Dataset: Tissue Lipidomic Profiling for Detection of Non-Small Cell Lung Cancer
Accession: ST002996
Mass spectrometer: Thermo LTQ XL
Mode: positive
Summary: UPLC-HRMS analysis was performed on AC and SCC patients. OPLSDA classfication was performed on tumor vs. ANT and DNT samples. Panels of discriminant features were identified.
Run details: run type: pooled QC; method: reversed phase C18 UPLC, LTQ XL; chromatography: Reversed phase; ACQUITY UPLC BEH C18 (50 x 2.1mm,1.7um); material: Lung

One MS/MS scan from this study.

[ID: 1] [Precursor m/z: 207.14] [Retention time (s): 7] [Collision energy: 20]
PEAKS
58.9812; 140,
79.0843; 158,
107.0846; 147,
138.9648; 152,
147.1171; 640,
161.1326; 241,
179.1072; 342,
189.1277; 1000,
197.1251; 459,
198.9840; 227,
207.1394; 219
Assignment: No confident formula. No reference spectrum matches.
